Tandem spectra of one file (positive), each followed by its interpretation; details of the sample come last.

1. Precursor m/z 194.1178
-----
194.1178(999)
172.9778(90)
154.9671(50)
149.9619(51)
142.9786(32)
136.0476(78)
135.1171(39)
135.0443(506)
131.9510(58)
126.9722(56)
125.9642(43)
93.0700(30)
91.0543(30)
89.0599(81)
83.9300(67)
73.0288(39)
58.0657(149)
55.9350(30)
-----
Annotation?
Losses from the precursor: C3H9N to 135.0443. Fragment formulas: 135.0443 C8H7O2+, 58.0657 C3H8N+. Tentative composition C11H16NO2+. Estimated probability 0.66. Retention 1.1 min.
Candidates for C11H16NO2 [M]+, with the chance of each: (3-carboxyphenyl)methyl-trimethylazanium, C[N+](C)(C)Cc1cccc(C(=O)O)c1 0.36; (4-carboxyphenyl)methyl-trimethylazanium, C[N+](C)(C)Cc1ccc(C(=O)O)cc1 0.05; other 0.59

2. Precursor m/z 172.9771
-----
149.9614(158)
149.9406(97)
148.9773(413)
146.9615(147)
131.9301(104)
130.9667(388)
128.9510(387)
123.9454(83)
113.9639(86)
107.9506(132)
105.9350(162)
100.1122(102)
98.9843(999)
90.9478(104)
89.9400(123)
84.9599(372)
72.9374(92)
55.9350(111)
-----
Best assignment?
Reads as inorganic or metal-containing ion. Estimated probability 0.80. Retention 1.2 min.

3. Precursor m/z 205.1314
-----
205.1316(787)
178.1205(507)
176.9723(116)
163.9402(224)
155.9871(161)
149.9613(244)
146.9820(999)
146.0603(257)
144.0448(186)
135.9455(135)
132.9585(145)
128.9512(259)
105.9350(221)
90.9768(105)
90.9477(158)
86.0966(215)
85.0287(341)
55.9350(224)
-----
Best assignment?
Losses from the precursor: HCN to 178.1205. Ion formula C10H18N2NaO+; adduct and structure open. This ion alone may not settle the call. Much of the strong signal is not assigned to this ion. Retention 0.9 min.

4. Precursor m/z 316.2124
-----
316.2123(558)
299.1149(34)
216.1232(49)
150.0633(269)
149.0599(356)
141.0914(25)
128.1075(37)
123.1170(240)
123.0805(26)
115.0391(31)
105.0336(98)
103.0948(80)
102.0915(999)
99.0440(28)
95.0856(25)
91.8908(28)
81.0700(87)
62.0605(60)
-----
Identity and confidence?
Ion C16H30NO5+, likely [M+H]+ of C16H29NO5; structure open. Class: Fatty Acyls. Estimated probability 0.87. Retention 0.8 min.
Candidates for C16H29NO5 [M+H]+, with the chance of each: COC(=O)CCC(=O)OCCN1C(C)(C)CC(O)CC1(C)C 0.11; COC(=O)CCC(=O)OC1CC(C)(C)N(CCO)C(C)(C)C1 (in silico) 0.06; other 0.83

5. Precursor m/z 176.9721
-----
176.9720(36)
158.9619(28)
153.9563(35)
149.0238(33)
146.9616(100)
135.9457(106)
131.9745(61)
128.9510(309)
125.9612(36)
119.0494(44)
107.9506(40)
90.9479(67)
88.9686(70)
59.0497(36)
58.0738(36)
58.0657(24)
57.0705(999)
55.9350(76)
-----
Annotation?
Reads as inorganic or metal-containing ion. Estimated probability 0.80. Retention 1.0 min.

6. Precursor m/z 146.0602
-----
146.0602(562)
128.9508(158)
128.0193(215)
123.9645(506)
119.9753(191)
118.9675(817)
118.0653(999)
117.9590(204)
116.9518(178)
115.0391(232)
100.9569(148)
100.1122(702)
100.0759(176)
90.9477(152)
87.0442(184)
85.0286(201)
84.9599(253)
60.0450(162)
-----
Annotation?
Losses from the precursor: CO to 118.0653. Tentative composition C9H8NO+. Much of the strong signal is not assigned to this ion. Retention 0.7 min.

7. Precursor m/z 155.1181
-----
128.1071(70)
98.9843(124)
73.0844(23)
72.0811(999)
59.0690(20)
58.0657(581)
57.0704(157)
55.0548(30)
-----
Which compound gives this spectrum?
Fragments: 72.0811 C4H10N+, 58.0657 C3H8N+, 57.0704 C4H9+. Ion C8H15N2O+, likely [M+H]+ of C8H14N2O; structure open. Estimated probability 0.90. Retention 0.8 min.

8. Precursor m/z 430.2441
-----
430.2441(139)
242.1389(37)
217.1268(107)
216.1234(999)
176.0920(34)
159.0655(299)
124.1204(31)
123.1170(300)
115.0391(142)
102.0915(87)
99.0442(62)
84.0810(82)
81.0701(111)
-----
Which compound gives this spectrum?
Fragment formulas: 216.1234 C10H18NO4+, 123.1170 C9H15+. Tentatively COC(=O)CCC(=O)OCCN1C(C)(C)CC(OC(=O)CCC(=O)OC)CC1(C)C or a related isomer (C21H35NO8, [M+H]+). Class: Carboxylic acids and derivatives. Estimated probability 0.53. Retention 0.8 min.
Candidates for C21H35NO8 [M+H]+, with the chance of each: COC(=O)CCC(=O)OCCN1C(C)(C)CC(OC(=O)CCC(=O)OC)CC1(C)C 0.46; other 0.54

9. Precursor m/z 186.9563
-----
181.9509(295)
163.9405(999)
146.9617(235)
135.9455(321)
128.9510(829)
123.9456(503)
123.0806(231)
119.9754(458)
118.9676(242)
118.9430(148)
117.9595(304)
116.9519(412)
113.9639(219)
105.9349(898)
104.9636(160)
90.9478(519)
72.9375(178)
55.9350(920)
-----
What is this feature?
Reads as inorganic or metal-containing ion. Estimated probability 0.80. Retention 0.9 min.

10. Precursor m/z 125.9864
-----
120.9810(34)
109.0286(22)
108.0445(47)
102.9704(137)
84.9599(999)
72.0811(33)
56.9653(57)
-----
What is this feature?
Reads as calcium adduct ion (CaC3H4NO2+). Estimated probability 0.65. Retention 0.7 min.

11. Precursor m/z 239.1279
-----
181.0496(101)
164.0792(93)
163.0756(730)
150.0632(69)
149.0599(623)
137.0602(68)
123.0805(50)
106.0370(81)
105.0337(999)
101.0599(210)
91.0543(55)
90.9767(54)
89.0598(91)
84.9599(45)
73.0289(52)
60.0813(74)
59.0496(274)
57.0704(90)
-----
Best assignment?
Fragments: 181.0496 C9H9O4+, 163.0756 C10H11O2+, 149.0599 C9H9O2+, 105.0337 C7H5O+, 101.0599 C5H9O2+, 59.0496 C3H7O+. Ion C13H19O4+, likely [M+H]+ of C13H18O4; structure open. Estimated probability 0.71. Retention 1.1 min.

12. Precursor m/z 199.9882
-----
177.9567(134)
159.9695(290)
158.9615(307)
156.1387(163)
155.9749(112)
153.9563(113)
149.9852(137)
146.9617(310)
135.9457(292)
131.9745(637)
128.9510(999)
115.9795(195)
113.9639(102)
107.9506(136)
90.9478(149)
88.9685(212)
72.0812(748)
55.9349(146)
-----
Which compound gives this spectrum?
Reads as inorganic or metal-containing ion. Estimated probability 0.80. Retention 1.1 min.

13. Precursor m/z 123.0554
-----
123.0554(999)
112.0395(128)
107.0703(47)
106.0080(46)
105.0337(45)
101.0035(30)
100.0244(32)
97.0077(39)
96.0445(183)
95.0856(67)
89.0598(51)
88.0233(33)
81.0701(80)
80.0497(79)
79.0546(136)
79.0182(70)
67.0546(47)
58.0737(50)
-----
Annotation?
Losses from the precursor: HCN to 96.0445, HNCO to 80.0497. [M+H]+ of C6H6N2O, probably Nicotinamide, NC(=O)c1cccnc1. Retention 1.3 min.

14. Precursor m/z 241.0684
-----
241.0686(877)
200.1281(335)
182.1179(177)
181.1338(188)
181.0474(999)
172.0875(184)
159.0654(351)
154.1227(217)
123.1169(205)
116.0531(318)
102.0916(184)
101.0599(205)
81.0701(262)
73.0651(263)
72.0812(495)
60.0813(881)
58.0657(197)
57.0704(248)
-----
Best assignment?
Losses from the precursor: C2H4O2 to 181.0474. Tentative composition C9H14NaO6+. Much of the strong signal is not assigned to this ion. Retention 0.8 min.

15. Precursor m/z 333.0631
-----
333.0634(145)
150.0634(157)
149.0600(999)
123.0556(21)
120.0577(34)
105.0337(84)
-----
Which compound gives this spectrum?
[M+Na]+ of C12H14N4O4S, probably Sulfadimethoxine, COc1cc(NS(=O)(=O)c2ccc(N)cc2)nc(OC)n1. Class: Benzene and substituted derivatives. This ion alone may not settle the call. Estimated probability 0.74. Retention 0.9 min.

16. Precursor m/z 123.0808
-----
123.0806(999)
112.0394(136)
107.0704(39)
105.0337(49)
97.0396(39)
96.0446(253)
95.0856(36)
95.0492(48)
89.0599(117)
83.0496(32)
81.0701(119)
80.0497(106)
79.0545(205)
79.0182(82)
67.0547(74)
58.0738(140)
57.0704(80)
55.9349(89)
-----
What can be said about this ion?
Losses from the precursor: CO to 95.0856, C2H4 to 95.0492, C2H2O to 81.0701. Peaks explained: 95.0492 C6H7O+, 81.0701 C6H9+, 79.0545 C6H7+, 79.0182 C5H3O+, 67.0547 C5H7+, 57.0704 C4H9+. Ion C8H11O+, likely [M+H]+ of C8H10O; structure open. Retention 0.9 min.

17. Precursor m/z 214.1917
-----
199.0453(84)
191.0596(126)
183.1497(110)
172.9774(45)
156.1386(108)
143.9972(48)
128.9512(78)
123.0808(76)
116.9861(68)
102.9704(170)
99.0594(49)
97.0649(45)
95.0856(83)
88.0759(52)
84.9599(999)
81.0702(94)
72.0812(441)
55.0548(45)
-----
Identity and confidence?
Losses from the precursor: CH5N to 183.1497. Small ions: 156.1386 C9H18NO+, 81.0702 C6H9+, 72.0812 C4H10N+. No formula scored well. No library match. Retention 1.1 min.

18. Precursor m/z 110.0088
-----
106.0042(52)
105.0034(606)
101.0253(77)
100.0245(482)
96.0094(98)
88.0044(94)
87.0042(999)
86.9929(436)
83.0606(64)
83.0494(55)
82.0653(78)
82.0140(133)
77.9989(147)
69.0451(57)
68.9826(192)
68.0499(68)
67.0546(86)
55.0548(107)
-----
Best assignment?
Reads as magnesium adduct ion (MgC3H4NO2+). Estimated probability 0.96. Retention 1.1 min.

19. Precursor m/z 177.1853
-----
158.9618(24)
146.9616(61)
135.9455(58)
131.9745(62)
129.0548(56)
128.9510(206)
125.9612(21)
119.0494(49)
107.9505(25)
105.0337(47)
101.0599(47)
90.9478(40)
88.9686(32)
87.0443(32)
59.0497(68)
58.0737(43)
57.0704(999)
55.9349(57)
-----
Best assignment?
Tentative composition C10H25O2+. Estimated probability 0.71. Retention 0.8 min.
Candidates for C5H12O [2M+H]+, with the chance of each: Methyl tert-butyl ether, COC(C)(C)C 0.30; other 0.70

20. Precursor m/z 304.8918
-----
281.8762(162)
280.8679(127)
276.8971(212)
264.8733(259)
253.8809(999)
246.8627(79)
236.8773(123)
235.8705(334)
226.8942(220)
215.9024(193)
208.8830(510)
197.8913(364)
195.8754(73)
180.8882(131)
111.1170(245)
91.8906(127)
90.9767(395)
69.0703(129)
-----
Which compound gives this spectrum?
Reads as inorganic or metal-containing ion. Estimated probability 0.80. Retention 0.7 min.

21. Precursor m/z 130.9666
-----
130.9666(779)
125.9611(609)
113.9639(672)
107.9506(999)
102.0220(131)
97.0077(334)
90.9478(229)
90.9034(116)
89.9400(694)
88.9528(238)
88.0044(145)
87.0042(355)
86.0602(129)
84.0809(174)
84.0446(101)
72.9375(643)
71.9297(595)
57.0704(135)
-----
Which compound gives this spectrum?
Reads as iron adduct ion (FeC2H5NO2+). Estimated probability 0.97. Retention 1.1 min.

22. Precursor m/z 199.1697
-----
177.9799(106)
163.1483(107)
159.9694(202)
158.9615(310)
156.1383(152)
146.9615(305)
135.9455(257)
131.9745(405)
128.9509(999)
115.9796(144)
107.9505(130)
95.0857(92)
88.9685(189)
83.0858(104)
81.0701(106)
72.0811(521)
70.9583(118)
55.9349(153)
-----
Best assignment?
Losses from the precursor: 2 H2O to 163.1483. Assigned ions: 163.1483 C12H19+, 81.0701 C6H9+. Ion C12H23O2+, likely [M+H]+ of C12H22O2; structure open. Much of the strong signal is not assigned to this ion. Retention 1.2 min.

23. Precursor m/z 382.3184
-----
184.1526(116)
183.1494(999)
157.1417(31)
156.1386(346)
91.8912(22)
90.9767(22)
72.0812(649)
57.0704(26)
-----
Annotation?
Small ions: 156.1386 C9H18NO+, 72.0812 C4H10N+. No formula scored well. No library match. Retention 0.9 min.

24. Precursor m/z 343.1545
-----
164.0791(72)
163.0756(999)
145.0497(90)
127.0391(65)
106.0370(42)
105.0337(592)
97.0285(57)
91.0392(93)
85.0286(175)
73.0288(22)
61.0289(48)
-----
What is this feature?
[M+H]+ of C20H22O5; probably Di(propylene glycol) dibenzoate, CC(COCC(C)OC(=O)c1ccccc1)OC(=O)c1ccccc1 or a near isomer. Class: Benzene and substituted derivatives. Estimated probability 0.77. Retention 1.0 min.
Candidates for C20H22O5 [M+H]+, with the chance of each: Di(propylene glycol) dibenzoate, CC(COCC(C)OC(=O)c1ccccc1)OC(=O)c1ccccc1 0.36; 2-(2-benzoyloxypropoxy)propyl benzoate, CC(COC(=O)c1ccccc1)OCC(C)OC(=O)c1ccccc1 0.18; 2-(1-benzoyloxypropan-2-yloxy)propyl benzoate, CC(COC(=O)c1ccccc1)OC(C)COC(=O)c1ccccc1 0.06; 3-(3-benzoyloxypropoxy)propyl benzoate, O=C(OCCCOCCCOC(=O)c1ccccc1)c1ccccc1 0.05; other 0.35

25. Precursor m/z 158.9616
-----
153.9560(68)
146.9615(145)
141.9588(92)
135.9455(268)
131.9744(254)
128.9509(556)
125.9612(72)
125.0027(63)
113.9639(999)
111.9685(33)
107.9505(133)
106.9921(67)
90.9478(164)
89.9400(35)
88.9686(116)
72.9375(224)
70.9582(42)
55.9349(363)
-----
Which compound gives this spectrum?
Reads as inorganic or metal-containing ion. Estimated probability 0.80. Retention 1.1 min.

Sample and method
Organism: Mus musculus
MS platform: Q Exactive
Method: C18 positive mode DDA Q Exactive
Title: Maternal Infant Mouse Antibiotics
